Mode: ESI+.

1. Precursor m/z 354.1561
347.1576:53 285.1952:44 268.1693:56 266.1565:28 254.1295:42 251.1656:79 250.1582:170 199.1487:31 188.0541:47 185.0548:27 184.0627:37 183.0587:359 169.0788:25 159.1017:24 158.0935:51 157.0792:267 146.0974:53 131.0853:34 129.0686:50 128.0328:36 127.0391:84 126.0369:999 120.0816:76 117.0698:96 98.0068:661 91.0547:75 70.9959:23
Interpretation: By mass alone: 117.0698 C9H9+, 91.0547 C7H7+. No confident formula. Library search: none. tR 5.8 min.

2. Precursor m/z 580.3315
580.3327:96[C32H46N5O3S+ precursor] 539.2704:49 411.2562:44 410.2511:104[C26H36NOS+] 393.2344:42 392.2304:69 376.2025:38 375.2127:94[C29H27+] 347.2169:45[C20H31N2OS+] 311.1295:101[C20H15N4+] 297.1459:51 296.1413:310[C19H20O3+•] 286.1953:53[C14H28N3OS+] 285.1961:398[C18H25N2O+] 269.1522:176 268.1482:999[C13H22N3OS+] 251.1624:104 250.1590:258 199.0698:57 198.0779:128 197.0734:927[C7H11N5S+•] 192.0625:44 172.0970:60 171.0950:621[C8H15N2S+] 140.0536:272[C7H10NS+] 120.0808:45[C8H10N+] 105.0709:39 98.0066:147[C4H4NS+]
Interpretation: Tentatively CC(C)c1nc(CN(C)C(=O)NC(C(=O)NC(Cc2ccccc2)CC(O)C(N)Cc2ccccc2)C(C)C)cs1 or a related isomer (C32H45N5O3S, [M+H]+). Class: Carboxylic acids and derivatives. tR 6.0 min.
Ranked candidates for C32H45N5O3S [M+H]+: 46% CC(C)c1nc(CN(C)C(=O)NC(C(=O)NC(Cc2ccccc2)CC(O)C(N)Cc2ccccc2)C(C)C)cs1; 54% none of these

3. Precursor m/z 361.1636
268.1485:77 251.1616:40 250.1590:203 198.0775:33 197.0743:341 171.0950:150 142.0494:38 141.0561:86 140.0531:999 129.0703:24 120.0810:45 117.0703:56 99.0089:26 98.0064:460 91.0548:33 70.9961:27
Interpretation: By mass alone: 117.0703 C9H9+. Formula candidates: C12H29N2O8S+, score 0.12. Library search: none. tR 6.1 min.

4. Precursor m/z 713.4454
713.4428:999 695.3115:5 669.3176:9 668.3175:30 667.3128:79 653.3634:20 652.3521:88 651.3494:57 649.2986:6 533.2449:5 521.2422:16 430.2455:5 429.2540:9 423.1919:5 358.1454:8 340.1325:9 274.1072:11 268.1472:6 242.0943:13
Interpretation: Ion formula probably C36H66NaO12+. This ion alone may not settle the call. tR 6.1 min.

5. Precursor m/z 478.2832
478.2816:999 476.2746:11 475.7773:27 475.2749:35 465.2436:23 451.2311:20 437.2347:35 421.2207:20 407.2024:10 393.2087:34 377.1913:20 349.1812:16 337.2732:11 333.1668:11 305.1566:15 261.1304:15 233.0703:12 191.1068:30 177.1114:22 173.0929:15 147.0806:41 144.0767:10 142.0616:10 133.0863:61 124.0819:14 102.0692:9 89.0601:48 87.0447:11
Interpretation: By mass alone: 173.0929 C7H13N2O3+, 144.0767 C5H10N3O2+, 142.0616 C5H8N3O2+, 133.0863 C6H13O3+, 89.0601 C4H9O2+, 87.0447 C4H7O2+. Commonly read as 133.0863 (polyethylene glycol unit), 89.0601 (polyethylene glycol unit), though other structures fit. No confident formula. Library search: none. tR 6.2 min.

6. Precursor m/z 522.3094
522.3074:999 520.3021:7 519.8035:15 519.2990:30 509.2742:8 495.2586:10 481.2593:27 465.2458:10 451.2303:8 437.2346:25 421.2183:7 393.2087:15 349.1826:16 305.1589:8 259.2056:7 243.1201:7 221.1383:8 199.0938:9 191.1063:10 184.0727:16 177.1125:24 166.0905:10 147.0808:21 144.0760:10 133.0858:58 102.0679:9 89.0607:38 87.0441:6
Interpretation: By mass alone: 133.0858 C6H13O3+, 87.0441 C4H7O2+. Commonly read as 133.0858 (polyethylene glycol unit), though other structures fit. No confident formula. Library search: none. tR 6.2 min.

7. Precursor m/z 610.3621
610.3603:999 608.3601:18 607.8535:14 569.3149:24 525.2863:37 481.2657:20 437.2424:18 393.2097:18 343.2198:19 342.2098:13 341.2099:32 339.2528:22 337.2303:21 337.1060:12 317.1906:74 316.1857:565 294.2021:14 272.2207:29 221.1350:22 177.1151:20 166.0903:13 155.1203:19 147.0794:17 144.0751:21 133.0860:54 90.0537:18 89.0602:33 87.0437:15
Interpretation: By mass alone: 133.0860 C6H13O3+, 89.0602 C4H9O2+. No confident formula. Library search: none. tR 6.2 min.

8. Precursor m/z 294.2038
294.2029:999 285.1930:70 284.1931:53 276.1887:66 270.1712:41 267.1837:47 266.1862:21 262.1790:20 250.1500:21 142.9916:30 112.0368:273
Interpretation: Tentatively N-Dodecanoyl-N-methylglycine, CCCCCCCCCCCC(=O)N(C)CC(=O)O or a related isomer (C15H29NO3, [M+Na]+). tR 6.3 min.

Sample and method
Organism: Homo sapiens
Acquired on: maXis
Study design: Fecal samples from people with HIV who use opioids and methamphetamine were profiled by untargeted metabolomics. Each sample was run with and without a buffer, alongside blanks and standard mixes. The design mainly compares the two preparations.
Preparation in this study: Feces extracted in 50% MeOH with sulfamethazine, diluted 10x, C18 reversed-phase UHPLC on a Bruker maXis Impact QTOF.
Extract: 50% methanol
Material: feces
Method: C18 RP-UHPLC, Bruker maXis Impact
Clinical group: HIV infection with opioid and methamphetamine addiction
Treatment: with buffer
Data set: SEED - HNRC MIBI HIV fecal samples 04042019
Tags: CMI, SEED, HIV, fecal, Human
